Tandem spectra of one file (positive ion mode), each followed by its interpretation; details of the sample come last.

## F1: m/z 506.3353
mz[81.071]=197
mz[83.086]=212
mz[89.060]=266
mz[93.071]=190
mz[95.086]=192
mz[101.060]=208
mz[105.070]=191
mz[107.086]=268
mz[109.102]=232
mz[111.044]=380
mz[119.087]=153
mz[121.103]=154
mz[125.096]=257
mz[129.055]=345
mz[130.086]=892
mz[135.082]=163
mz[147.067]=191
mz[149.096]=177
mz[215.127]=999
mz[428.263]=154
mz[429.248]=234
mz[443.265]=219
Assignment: Low-mass fragments fit 149.096 C10H13O+, 147.067 C7H7N4+, 130.086 C6H12NO2+, 129.055 C6H9O3+, 111.044 C6H7O2+, 109.102 C8H13+, 107.086 C8H11+, 105.070 C8H9+, 101.060 C5H9O2+, 95.086 C7H11+, 89.060 C4H9O2+, 83.086 C6H11+, 81.071 C6H9+. Often a marker: 89.060 (polyethylene glycol unit); isomers are possible. RT 270 s.

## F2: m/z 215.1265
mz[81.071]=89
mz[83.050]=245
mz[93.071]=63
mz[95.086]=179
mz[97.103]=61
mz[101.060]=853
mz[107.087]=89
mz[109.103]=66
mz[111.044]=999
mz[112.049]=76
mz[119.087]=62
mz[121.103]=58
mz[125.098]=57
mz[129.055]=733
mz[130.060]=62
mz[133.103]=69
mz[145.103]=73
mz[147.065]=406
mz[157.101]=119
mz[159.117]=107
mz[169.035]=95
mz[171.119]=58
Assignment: Precursor loses C5H8 to 147.065. Low-mass fragments fit 147.065 C6H11O4+, 129.055 C6H9O3+, 111.044 C6H7O2+, 101.060 C5H9O2+, 95.086 C7H11+, 83.050 C5H7O+. RT 267 s.

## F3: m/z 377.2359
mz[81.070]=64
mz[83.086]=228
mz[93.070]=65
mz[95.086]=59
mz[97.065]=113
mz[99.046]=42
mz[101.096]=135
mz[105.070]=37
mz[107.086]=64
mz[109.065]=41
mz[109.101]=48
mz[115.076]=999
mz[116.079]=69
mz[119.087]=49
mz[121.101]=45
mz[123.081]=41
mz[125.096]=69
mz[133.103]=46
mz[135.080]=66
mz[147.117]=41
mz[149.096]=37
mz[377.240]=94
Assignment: Low-mass fragments fit 115.076 C6H11O2+, 107.086 C8H11+, 101.096 C6H13O+, 97.065 C6H9O+, 95.086 C7H11+, 93.070 C7H9+, 83.086 C6H11+, 81.070 C6H9+. Tentative formulas, best first: C19H37O5S+ (85% of fragment height). RT 255 s.

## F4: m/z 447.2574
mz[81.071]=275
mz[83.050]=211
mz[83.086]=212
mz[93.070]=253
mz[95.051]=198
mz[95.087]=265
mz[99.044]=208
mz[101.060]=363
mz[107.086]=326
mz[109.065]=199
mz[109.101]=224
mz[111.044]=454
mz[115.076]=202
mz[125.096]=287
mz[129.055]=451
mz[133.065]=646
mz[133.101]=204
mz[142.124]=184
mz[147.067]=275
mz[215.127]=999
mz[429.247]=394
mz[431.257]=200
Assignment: Ion C22H39O9+, likely [M+H]+ of C22H38O9; structure open. (p = 0.86). RT 272 s.
Peaks:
81.071: C6H9+
83.050: C5H7O+
83.086: C6H11+
93.070: C7H9+
99.044: C5H7O2+
101.060: C5H9O2+
107.086: C8H11+
109.065: C7H9O+
109.101: C8H13+
111.044: C6H7O2+
115.076: C6H11O2+
129.055: C6H9O3+
133.065: C9H9O+
215.127: C11H19O4+
Structure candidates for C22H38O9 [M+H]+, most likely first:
14% CC(C)(COCC(C)(C)COC(=O)CCCCC(=O)O)COC(=O)CCCCC(=O)O (in silico)
5% CC(C)(CCOC(=O)CCCCC(=O)O)OCCC(C)(C)OC(=O)CCCCC(=O)O
81% none of these

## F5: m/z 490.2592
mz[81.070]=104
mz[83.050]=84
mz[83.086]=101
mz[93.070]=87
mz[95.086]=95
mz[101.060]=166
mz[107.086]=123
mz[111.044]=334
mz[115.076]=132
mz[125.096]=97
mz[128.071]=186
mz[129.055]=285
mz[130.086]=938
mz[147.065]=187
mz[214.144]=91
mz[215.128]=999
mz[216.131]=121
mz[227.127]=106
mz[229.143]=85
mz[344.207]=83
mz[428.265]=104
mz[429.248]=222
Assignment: Tentative formulas, best first: C30H36NO5+ (83% of fragment height). Under C30H36NO5+: fragments: 229.143 C12H21O4+, 227.127 C12H19O4+, 215.128 C11H19O4+, 214.144 C11H20NO3+, 147.065 C6H11O4+, 130.086 C6H12NO2+, 129.055 C6H9O3+, 128.071 C6H10NO2+, 115.076 C6H11O2+, 111.044 C6H7O2+, 107.086 C8H11+, 101.060 C5H9O2+, 95.086 C7H11+, 93.070 C7H9+, 83.086 C6H11+, 83.050 C5H7O+, 81.070 C6H9+. RT 269 s.

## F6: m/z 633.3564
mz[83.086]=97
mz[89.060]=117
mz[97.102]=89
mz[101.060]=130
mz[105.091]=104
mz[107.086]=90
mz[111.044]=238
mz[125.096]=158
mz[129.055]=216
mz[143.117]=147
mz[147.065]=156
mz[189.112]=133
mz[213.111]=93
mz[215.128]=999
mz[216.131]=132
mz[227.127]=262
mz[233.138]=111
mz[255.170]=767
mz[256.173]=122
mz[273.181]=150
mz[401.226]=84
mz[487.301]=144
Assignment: Low-mass fragments fit 147.065 C6H11O4+, 129.055 C6H9O3+, 111.044 C6H7O2+, 107.086 C8H11+, 105.091 C5H13O2+, 101.060 C5H9O2+, 97.102 C7H13+, 89.060 C4H9O2+, 83.086 C6H11+. RT 277 s.

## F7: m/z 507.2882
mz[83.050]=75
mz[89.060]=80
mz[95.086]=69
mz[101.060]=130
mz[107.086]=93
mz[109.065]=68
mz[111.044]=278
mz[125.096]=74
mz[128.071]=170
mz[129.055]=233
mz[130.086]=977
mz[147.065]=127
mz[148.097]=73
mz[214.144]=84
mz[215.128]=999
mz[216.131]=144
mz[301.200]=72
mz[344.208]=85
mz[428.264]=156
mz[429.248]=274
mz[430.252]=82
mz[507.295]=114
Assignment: Low-mass fragments fit 148.097 C6H14NO3+, 147.065 C6H11O4+, 130.086 C6H12NO2+, 129.055 C6H9O3+, 128.071 C6H10NO2+, 111.044 C6H7O2+, 109.065 C7H9O+, 107.086 C8H11+, 101.060 C5H9O2+, 95.086 C7H11+, 89.060 C4H9O2+, 83.050 C5H7O+. Tentative formulas, best first: C27H43N2O5S+ (89% of fragment height). RT 267 s.

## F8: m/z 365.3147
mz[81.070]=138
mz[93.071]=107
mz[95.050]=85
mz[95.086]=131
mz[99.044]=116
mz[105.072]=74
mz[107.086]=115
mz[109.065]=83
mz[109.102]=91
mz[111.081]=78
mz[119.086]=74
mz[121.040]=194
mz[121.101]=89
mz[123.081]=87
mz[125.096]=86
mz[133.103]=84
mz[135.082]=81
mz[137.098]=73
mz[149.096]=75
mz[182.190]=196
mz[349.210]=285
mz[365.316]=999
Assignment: Best ion formula, uncertain: C22H41N2O2+. A better scan would help confirm this. (p = 0.68). RT 264 s.
Peaks:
81.070: C6H9+
95.050: C6H7O+
95.086: C7H11+
99.044: C5H7O2+
107.086: C8H11+
109.065: C7H9O+
109.102: C8H13+
111.081: C7H11O+
119.086: C9H11+
121.040: C6H5N2O+
121.101: C9H13+
149.096: C10H13O+
182.190: C12H24N+
365.316: precursor
Structure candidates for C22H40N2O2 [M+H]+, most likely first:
11% CC1(C)CC2(CC(C)(C)N1)OC1(CCCCCCCCCCC1)NC2=O
7% CCCCCCN1C(=O)C2(CC(C)(C)NC(C)(C)C2)OC12CCCCC2
4% CC1(C)CC2(CC(C)(C)N1)OC(C1CCCCCCCCCC1)NC2=O
3% CCCCCCCCC1CC2(C1)NC(=O)C1(CC(C)(C)NC(C)(C)C1)O2
3% CC1(C)NCCC2(OC3(CCCCCCCCCCC3)NC2=O)C1(C)C
72% none of these

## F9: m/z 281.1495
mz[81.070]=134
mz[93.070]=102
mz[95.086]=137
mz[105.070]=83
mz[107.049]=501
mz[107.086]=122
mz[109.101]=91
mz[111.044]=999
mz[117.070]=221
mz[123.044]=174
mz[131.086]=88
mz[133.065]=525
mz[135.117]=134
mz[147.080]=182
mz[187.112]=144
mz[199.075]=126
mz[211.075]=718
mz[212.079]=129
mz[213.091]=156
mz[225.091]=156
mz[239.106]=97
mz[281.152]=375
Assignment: Low-mass fragments fit 147.080 C10H11O+, 135.117 C10H15+, 131.086 C10H11+, 123.044 C7H7O2+, 117.070 C9H9+, 111.044 C6H7O2+, 109.101 C8H13+, 107.086 C8H11+, 107.049 C7H7O+, 105.070 C8H9+, 95.086 C7H11+, 93.070 C7H9+, 81.070 C6H9+. Tentative formulas, best first: C14H21N2O4+ (79% of fragment height). RT 258 s.

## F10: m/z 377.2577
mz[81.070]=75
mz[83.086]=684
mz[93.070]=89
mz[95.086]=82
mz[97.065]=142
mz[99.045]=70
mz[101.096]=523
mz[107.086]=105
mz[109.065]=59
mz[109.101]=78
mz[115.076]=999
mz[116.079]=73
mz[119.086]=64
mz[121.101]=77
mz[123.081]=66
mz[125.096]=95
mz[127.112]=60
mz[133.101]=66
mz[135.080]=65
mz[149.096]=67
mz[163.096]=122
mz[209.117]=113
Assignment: Low-mass fragments fit 149.096 C10H13O+, 127.112 C8H15O+, 121.101 C9H13+, 119.086 C9H11+, 115.076 C6H11O2+, 109.101 C8H13+, 109.065 C7H9O+, 107.086 C8H11+, 101.096 C6H13O+, 99.045 C5H7O2+, 97.065 C6H9O+, 95.086 C7H11+, 93.070 C7H9+, 83.086 C6H11+, 81.070 C6H9+. RT 257 s.

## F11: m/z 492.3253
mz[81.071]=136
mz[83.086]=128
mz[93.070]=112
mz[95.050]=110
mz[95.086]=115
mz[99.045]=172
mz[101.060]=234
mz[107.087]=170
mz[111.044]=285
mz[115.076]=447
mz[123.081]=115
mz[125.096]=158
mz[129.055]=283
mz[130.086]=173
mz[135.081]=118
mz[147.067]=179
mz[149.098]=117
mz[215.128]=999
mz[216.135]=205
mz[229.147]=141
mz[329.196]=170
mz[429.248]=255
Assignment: Low-mass fragments fit 147.067 C7H7N4+, 130.086 C6H12NO2+, 129.055 C6H9O3+, 115.076 C6H11O2+, 111.044 C6H7O2+, 101.060 C5H9O2+, 99.045 C5H7O2+, 95.086 C7H11+, 95.050 C6H7O+, 93.070 C7H9+, 81.071 C6H9+. RT 268 s.

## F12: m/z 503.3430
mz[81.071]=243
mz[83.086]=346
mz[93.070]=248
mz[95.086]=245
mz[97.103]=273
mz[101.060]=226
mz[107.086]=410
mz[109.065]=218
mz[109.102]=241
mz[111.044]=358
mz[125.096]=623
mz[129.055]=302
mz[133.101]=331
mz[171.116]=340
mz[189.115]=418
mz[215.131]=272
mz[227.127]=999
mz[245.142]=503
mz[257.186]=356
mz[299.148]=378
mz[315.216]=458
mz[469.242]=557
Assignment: Low-mass fragments fit 129.055 C6H9O3+, 111.044 C6H7O2+, 109.102 C8H13+, 109.065 C7H9O+, 107.086 C8H11+, 101.060 C5H9O2+, 95.086 C7H11+, 93.070 C7H9+, 83.086 C6H11+. RT 254 s.

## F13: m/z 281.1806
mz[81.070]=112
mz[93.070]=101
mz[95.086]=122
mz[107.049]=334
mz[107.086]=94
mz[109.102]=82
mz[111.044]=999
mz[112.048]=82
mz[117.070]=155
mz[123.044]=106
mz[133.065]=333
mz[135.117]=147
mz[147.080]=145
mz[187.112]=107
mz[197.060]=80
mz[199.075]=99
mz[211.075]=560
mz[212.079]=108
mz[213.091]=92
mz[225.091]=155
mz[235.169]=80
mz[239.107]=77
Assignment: Low-mass fragments fit 81.070 C6H9+. RT 256 s.

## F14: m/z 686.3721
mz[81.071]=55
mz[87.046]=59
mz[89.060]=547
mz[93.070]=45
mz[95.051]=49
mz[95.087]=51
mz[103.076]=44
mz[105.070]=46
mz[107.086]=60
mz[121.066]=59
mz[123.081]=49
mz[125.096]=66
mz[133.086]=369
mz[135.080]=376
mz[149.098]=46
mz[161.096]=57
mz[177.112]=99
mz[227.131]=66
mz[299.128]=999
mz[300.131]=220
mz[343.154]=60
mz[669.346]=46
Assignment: Best ion formula, uncertain: C34H56NO13+. (p = 0.51). RT 263 s.
Peaks:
81.071: C6H9+
89.060: C4H9O2+
93.070: C7H9+
103.076: C5H11O2+
105.070: C8H9+
107.086: C8H11+
161.096: C11H13O+
177.112: C8H17O4+
299.128: C18H19O4+
343.154: C20H23O5+

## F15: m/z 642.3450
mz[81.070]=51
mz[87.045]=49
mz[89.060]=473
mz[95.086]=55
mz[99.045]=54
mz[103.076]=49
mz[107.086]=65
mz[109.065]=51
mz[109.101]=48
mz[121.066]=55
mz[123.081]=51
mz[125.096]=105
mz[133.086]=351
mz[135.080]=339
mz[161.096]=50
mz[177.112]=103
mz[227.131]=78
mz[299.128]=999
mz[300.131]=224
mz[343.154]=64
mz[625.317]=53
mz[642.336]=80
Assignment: Best ion formula, uncertain: C32H52NO12+. (p = 0.56). RT 263 s.
Peaks:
81.070: C6H9+
87.045: C4H7O2+
89.060: C4H9O2+
95.086: C7H11+
99.045: C5H7O2+
103.076: C5H11O2+
107.086: C8H11+
109.065: C7H9O+
109.101: C8H13+
161.096: C11H13O+
177.112: C8H17O4+
299.128: C18H19O4+
343.154: C20H23O5+
Structure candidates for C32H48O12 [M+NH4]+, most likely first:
10% CC(C)(c1ccc(O)cc1)c1ccc(OC(=O)OCCOCCOCCOCCOCCOCCOCCOCCO)cc1 (in silico)
90% none of these

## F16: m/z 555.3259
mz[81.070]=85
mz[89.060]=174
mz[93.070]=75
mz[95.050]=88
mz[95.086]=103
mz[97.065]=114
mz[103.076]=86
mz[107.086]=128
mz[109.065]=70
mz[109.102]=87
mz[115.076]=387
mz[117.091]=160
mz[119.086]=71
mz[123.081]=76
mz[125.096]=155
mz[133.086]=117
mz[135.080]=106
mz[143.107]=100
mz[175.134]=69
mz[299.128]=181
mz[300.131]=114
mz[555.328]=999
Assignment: Low-mass fragments fit 143.107 C8H15O2+, 119.086 C9H11+, 117.091 C6H13O2+, 115.076 C6H11O2+, 109.102 C8H13+, 109.065 C7H9O+, 107.086 C8H11+, 103.076 C5H11O2+, 97.065 C6H9O+, 95.086 C7H11+, 95.050 C6H7O+, 93.070 C7H9+, 89.060 C4H9O2+, 81.070 C6H9+. Often a marker: 89.060 (polyethylene glycol unit); isomers are possible. RT 262 s.

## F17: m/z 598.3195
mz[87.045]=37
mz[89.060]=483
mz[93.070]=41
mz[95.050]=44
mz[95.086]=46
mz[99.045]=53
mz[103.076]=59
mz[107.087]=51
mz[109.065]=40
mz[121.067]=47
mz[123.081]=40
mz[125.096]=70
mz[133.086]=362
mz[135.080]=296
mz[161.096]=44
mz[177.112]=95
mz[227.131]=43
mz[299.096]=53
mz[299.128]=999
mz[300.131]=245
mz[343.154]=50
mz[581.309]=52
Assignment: Low-mass fragments fit 103.076 C5H11O2+, 99.045 C5H7O2+, 89.060 C4H9O2+. Often a marker: 89.060 (polyethylene glycol unit); isomers are possible. RT 262 s.

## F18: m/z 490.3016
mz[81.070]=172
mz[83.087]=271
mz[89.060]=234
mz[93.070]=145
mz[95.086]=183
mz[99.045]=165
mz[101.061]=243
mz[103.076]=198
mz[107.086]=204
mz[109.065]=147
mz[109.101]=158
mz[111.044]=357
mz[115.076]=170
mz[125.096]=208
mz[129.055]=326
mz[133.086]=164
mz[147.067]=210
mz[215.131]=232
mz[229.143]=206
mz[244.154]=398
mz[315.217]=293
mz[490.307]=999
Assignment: Low-mass fragments fit 147.067 C7H7N4+, 129.055 C6H9O3+, 115.076 C6H11O2+, 111.044 C6H7O2+, 109.101 C8H13+, 109.065 C7H9O+, 107.086 C8H11+, 103.076 C5H11O2+, 99.045 C5H7O2+, 95.086 C7H11+, 93.070 C7H9+, 89.060 C4H9O2+, 81.070 C6H9+. Often a marker: 89.060 (polyethylene glycol unit); isomers are possible. Tentative formulas, best first: C24H44NO9+ (84% of fragment height). RT 260 s.

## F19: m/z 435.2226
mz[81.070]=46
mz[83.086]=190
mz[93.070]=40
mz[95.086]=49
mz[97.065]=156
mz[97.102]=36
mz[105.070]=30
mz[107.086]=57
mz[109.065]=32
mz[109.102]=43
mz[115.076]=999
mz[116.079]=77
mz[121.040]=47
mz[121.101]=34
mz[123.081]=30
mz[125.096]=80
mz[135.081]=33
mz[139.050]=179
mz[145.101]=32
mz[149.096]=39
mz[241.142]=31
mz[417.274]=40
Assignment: Low-mass fragments fit 139.050 C6H7N2O2+, 115.076 C6H11O2+, 107.086 C8H11+, 97.065 C6H9O+, 83.086 C6H11+. RT 268 s.

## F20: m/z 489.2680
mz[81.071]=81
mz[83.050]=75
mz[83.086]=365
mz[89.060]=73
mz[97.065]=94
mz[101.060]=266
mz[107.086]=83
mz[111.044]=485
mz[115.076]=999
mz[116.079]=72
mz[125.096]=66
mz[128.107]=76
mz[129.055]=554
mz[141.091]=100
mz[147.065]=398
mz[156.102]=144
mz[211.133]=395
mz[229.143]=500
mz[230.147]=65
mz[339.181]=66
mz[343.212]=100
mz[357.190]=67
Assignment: Precursor loses C6H10O4 to 343.212. Low-mass fragments fit 156.102 C8H14NO2+, 147.065 C6H11O4+, 141.091 C8H13O2+, 129.055 C6H9O3+, 128.107 C7H14NO+, 115.076 C6H11O2+, 111.044 C6H7O2+, 107.086 C8H11+, 101.060 C5H9O2+, 97.065 C6H9O+, 89.060 C4H9O2+, 83.086 C6H11+, 83.050 C5H7O+, 81.071 C6H9+. RT 277 s.

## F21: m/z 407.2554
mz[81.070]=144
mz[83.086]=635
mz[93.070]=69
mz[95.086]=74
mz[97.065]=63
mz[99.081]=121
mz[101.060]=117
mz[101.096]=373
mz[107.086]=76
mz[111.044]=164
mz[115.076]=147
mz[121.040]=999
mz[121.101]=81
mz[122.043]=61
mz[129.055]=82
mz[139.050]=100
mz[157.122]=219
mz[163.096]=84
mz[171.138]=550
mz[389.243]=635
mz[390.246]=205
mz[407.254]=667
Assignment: Best ion formula, uncertain: C22H35N2O5+. A better scan would help confirm this. (p = 0.50). RT 274 s.
Peaks:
81.070: C6H9+
83.086: C6H11+
93.070: C7H9+
95.086: C7H11+
97.065: C6H9O+
99.081: C6H11O+
101.060: C5H9O2+
101.096: C6H13O+
107.086: C8H11+
111.044: C6H7O2+
115.076: C6H11O2+
121.040: C6H5N2O+
121.101: C9H13+
129.055: C6H9O3+
139.050: C6H7N2O2+
157.122: C9H17O2+
163.096: C7H15O4+
171.138: C10H19O2+
389.243: C22H33N2O4+ (H2O lost)
407.254: precursor

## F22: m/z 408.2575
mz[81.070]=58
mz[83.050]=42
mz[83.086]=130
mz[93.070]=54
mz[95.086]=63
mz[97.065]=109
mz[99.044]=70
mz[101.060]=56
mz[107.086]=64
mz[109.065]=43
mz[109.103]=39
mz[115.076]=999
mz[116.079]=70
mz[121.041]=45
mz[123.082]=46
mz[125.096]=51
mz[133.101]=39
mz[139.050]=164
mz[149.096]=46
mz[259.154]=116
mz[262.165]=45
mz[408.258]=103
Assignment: Low-mass fragments fit 139.050 C6H7N2O2+, 115.076 C6H11O2+, 107.086 C8H11+, 101.060 C5H9O2+, 99.044 C5H7O2+, 97.065 C6H9O+, 95.086 C7H11+, 93.070 C7H9+, 83.086 C6H11+, 81.070 C6H9+. Tentative formulas, best first: C23H38NO3S+ (68% of fragment height). RT 253 s.

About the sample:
Source given for the study: environmental samples
Acquired on: Q Exactive
Preparation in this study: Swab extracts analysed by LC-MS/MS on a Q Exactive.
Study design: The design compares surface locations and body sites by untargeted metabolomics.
Run details: material: car surface swab
Data set: MS Human habitat Group 3
Repository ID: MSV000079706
